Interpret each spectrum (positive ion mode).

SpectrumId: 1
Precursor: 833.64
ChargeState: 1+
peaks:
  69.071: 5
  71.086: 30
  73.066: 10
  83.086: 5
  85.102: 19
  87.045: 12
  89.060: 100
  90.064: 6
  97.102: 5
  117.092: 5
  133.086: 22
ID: Likely formula C42H86O14 ([M+NH4]+, ion C42H90NO14+). What was isolated is the M+1 isotope of that ion. Confidence 0.84. Retention time: 8.1 min.

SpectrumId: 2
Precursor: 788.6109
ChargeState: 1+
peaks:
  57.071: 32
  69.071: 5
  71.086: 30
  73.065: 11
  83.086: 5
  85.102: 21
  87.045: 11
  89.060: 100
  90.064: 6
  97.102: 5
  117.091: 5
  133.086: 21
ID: By mass alone: 117.091 C6H13O2+, 89.060 C4H9O2+, 87.045 C4H7O2+, 85.102 C6H13+. Possible markers: 89.060 (polyethylene glycol unit). Retention time: 8.1 min.

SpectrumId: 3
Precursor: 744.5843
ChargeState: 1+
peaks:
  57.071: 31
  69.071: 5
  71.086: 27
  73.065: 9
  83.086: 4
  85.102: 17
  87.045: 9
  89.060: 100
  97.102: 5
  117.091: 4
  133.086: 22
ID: By mass alone: 89.060 C4H9O2+, 87.045 C4H7O2+, 85.102 C6H13+. Possible markers: 89.060 (polyethylene glycol unit). Retention time: 8.1 min.

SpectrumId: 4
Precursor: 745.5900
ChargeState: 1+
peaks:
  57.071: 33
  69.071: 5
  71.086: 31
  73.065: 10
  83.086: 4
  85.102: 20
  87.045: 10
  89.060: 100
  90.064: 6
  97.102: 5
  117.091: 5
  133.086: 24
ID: By mass alone: 97.102 C7H13+, 89.060 C4H9O2+, 87.045 C4H7O2+, 85.102 C6H13+. Possible markers: 89.060 (polyethylene glycol unit). Retention time: 8.1 min.

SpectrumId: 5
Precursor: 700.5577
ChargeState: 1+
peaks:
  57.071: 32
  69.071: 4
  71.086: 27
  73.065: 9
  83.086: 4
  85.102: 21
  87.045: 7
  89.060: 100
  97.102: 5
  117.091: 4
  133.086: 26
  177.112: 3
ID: By mass alone: 97.102 C7H13+, 89.060 C4H9O2+, 87.045 C4H7O2+, 85.102 C6H13+, 73.065 C4H9O+, 71.086 C5H11+. Possible markers: 89.060 (polyethylene glycol unit). Retention time: 8.1 min.

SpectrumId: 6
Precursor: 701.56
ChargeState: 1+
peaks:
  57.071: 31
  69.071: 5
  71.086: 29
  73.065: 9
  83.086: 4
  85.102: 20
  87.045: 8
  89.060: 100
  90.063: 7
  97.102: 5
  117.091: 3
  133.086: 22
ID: Likely formula C36H74O11 ([M+NH4]+, ion C36H78NO11+). Class: Organooxygen compounds. What was isolated is the M+1 isotope of that ion. Confidence 0.88. Retention time: 8.1 min.

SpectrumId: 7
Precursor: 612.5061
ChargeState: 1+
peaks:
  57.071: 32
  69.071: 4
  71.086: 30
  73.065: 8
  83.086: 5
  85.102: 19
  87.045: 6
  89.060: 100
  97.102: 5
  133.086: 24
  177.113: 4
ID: By mass alone: 89.060 C4H9O2+, 87.045 C4H7O2+, 85.102 C6H13+, 73.065 C4H9O+. Possible markers: 89.060 (polyethylene glycol unit). Retention time: 8.2 min.

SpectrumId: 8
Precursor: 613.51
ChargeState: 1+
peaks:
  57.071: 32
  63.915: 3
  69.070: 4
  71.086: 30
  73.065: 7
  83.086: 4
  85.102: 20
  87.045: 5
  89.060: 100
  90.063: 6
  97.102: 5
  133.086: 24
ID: Tentative composition C32H70NO9+. What was isolated is the M+1 isotope of that ion. Confidence 0.73. Retention time: 8.2 min.

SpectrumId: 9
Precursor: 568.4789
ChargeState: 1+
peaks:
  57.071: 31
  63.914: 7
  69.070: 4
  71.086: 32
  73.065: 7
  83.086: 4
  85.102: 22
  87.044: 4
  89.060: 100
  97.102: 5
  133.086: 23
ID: By mass alone: 89.060 C4H9O2+, 85.102 C6H13+, 73.065 C4H9O+, 71.086 C5H11+. Possible markers: 89.060 (polyethylene glycol unit). Retention time: 8.2 min.

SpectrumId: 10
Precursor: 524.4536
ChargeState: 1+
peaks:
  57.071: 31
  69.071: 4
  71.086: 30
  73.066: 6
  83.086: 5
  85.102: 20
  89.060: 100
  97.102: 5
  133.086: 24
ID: By mass alone: 89.060 C4H9O2+. Possible markers: 89.060 (polyethylene glycol unit). Retention time: 8.2 min.

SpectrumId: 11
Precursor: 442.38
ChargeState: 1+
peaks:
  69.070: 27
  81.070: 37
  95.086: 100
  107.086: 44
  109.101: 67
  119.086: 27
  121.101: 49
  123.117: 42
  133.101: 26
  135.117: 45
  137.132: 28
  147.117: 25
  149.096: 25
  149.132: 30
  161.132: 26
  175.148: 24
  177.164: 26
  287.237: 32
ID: By mass alone: 161.132 C12H17+, 149.132 C11H17+, 149.096 C10H13O+, 147.117 C11H15+, 137.132 C10H17+, 119.086 C9H11+, 109.101 C8H13+, 107.086 C8H11+, 95.086 C7H11+, 81.070 C6H9+, 69.070 C5H9+. Retention time: 8.2 min.

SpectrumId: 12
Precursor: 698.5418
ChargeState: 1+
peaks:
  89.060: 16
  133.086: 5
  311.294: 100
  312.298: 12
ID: By mass alone: 89.060 C4H9O2+. Possible markers: 89.060 (polyethylene glycol unit). Retention time: 8.3 min.

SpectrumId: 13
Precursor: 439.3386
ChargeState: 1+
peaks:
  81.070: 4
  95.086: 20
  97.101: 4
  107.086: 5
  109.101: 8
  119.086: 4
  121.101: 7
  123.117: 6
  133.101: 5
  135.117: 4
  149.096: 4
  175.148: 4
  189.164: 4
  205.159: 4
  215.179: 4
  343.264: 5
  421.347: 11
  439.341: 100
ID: By mass alone: 119.086 C9H11+, 109.101 C8H13+, 107.086 C8H11+, 97.101 C7H13+, 95.086 C7H11+, 81.070 C6H9+. Retention time: 8.3 min.

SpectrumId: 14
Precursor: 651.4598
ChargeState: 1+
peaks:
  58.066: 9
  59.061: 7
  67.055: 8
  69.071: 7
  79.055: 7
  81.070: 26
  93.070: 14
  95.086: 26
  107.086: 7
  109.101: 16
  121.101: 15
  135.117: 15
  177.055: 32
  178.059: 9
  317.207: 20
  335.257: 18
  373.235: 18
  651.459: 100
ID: By mass alone: 109.101 C8H13+, 107.086 C8H11+, 95.086 C7H11+, 93.070 C7H9+, 81.070 C6H9+, 79.055 C6H7+, 69.071 C5H9+, 67.055 C5H7+. Retention time: 8.4 min.

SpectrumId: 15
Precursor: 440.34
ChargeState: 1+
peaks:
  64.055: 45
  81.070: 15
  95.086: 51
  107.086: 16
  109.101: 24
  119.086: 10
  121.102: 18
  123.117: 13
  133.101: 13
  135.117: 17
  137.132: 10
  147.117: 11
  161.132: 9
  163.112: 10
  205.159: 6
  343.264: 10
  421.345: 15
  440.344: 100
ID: By mass alone: 163.112 C11H15O+, 161.132 C12H17+, 147.117 C11H15+, 137.132 C10H17+, 119.086 C9H11+, 109.101 C8H13+, 107.086 C8H11+, 95.086 C7H11+, 81.070 C6H9+. Retention time: 8.4 min.

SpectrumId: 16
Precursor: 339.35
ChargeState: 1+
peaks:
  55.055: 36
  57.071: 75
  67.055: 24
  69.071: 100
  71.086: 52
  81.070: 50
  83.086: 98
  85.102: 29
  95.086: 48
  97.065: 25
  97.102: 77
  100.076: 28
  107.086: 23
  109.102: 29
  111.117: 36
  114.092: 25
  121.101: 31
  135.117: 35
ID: By mass alone: 114.092 C6H12NO+, 111.117 C8H15+, 109.102 C8H13+, 107.086 C8H11+, 100.076 C5H10NO+, 97.102 C7H13+, 97.065 C6H9O+, 95.086 C7H11+, 85.102 C6H13+, 83.086 C6H11+, 81.070 C6H9+, 71.086 C5H11+, 69.071 C5H9+, 67.055 C5H7+. Retention time: 8.4 min.

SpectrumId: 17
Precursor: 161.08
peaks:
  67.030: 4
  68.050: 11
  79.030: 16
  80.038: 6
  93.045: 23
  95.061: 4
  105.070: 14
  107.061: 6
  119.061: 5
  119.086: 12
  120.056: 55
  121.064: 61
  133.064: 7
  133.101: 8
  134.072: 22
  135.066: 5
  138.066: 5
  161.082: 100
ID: By mass alone: 135.066 C5H11O4+, 107.061 C6H7N2+, 95.061 C5H7N2+, 93.045 C5H5N2+, 79.030 C4H3N2+, 68.050 C4H6N+. Retention time: 8.4 min.

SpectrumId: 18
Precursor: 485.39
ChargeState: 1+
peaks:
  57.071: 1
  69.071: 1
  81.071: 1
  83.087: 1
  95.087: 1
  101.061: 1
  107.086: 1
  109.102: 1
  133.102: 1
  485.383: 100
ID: Tentative composition C32H51O3+. What was isolated is the M+2 isotope of that ion. Confidence 0.69. Retention time: 8.4 min.

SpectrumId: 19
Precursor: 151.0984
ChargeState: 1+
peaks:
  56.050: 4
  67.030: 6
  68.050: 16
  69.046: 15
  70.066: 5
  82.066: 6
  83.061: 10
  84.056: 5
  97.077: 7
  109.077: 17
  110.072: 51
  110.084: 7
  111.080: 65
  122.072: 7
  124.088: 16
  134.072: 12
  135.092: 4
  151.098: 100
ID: By mass alone: 134.072 C7H8N3+, 124.088 C6H10N3+, 122.072 C6H8N3+. Retention time: 8.4 min.

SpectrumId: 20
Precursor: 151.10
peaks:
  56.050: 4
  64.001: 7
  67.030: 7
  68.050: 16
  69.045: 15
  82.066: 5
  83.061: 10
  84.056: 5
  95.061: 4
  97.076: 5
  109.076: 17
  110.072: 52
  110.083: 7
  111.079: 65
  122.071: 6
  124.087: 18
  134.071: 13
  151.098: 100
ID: By mass alone: 110.072 C5H8N3+, 109.076 C6H9N2+, 97.076 C5H9N2+, 95.061 C5H7N2+, 84.056 C3H6N3+, 83.061 C4H7N2+, 82.066 C5H8N+, 69.045 C3H5N2+, 68.050 C4H6N+, 67.030 C3H3N2+. Possible markers: 110.072 (histidine immonium). Retention time: 8.5 min.

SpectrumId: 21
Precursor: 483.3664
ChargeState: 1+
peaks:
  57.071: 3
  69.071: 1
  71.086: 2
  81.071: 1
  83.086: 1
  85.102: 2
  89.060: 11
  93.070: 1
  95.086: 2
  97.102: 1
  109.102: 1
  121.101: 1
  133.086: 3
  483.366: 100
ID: By mass alone: 109.102 C8H13+, 97.102 C7H13+, 95.086 C7H11+, 93.070 C7H9+, 89.060 C4H9O2+, 85.102 C6H13+, 81.071 C6H9+. Possible markers: 89.060 (polyethylene glycol unit). Retention time: 8.6 min.

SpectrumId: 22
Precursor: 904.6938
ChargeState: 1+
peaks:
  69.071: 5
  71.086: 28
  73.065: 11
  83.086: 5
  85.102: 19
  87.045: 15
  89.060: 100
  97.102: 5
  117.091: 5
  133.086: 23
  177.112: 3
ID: By mass alone: 89.060 C4H9O2+, 87.045 C4H7O2+, 85.102 C6H13+, 83.086 C6H11+, 73.065 C4H9O+, 71.086 C5H11+. Possible markers: 89.060 (polyethylene glycol unit). Retention time: 8.6 min.

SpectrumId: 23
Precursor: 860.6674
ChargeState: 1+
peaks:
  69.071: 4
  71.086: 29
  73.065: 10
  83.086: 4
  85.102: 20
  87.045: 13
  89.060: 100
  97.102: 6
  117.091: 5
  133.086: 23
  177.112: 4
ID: By mass alone: 117.091 C6H13O2+, 97.102 C7H13+, 89.060 C4H9O2+, 87.045 C4H7O2+, 85.102 C6H13+, 73.065 C4H9O+, 71.086 C5H11+. Possible markers: 89.060 (polyethylene glycol unit). Retention time: 8.6 min.

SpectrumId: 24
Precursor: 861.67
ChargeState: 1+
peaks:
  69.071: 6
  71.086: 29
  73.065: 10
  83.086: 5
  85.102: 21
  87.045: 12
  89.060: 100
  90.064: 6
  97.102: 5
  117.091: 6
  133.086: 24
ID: Likely formula C44H90O14 ([M+NH4]+, ion C44H94NO14+). What was isolated is the M+1 isotope of that ion. Confidence 0.79. Retention time: 8.6 min.

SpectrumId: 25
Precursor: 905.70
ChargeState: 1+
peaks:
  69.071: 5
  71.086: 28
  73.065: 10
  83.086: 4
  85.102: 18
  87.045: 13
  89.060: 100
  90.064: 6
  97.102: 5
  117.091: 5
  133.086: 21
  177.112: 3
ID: Tentatively CCCCCCCCCCCCCCCCCCOCCOCCOCCOCCOCCOCCOCCOCCOCCOCCOCCOCCOCCOCCO or a related isomer (C46H94O15, [M+NH4]+). What was isolated is the M+1 isotope of that ion. Confidence 0.50. Retention time: 8.6 min.

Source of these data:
Species: Euphorbiaceae
MS platform: Q-Exactive Plus
Preparation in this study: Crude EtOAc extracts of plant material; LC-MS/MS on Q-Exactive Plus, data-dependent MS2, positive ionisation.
Setting: New Caledonia
Extract: ethyl acetate
Method: Q-Exactive Plus, ddMS2, positive mode
Material: plant crude extract
Data set: New Caledonian Euphorbiaceae part2
Accession: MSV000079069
